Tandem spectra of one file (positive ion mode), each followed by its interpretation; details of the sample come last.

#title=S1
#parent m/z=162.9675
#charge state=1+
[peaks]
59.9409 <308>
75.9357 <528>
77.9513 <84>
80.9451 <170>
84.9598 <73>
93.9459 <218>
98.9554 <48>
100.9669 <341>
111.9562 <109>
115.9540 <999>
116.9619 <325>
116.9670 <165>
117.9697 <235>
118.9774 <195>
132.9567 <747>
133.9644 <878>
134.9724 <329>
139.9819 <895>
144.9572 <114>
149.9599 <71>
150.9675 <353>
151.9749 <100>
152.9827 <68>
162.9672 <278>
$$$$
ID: Reads as inorganic or metal-containing ion. It comes off at 0.2 min.

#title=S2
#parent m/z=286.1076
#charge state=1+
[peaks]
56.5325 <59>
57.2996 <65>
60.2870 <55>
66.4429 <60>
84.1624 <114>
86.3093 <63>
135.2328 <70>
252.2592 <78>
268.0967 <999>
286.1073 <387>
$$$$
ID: Tentative composition C16H16NO4+. Another ion of the same compound would help confirm this. It comes off at 4.2 min.
Peak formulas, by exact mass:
m/z 268.0967 C16H14NO3+ (H2O lost)
m/z 286.1073 precursor

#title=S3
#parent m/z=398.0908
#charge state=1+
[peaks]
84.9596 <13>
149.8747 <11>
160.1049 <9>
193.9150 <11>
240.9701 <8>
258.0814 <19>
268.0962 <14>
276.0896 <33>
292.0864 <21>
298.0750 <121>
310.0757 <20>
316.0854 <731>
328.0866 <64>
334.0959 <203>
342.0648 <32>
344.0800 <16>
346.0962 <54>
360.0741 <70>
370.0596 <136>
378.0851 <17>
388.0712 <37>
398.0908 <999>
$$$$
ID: Neutral losses: C2H4 to 370.0596. Tentative formulas, best first: C20H17ClN3O4+ 0.27. It comes off at 4.6 min.

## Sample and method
Mass spectrometer: Q Exactive
Method: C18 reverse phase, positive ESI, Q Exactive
Run type: pooled QC
Study: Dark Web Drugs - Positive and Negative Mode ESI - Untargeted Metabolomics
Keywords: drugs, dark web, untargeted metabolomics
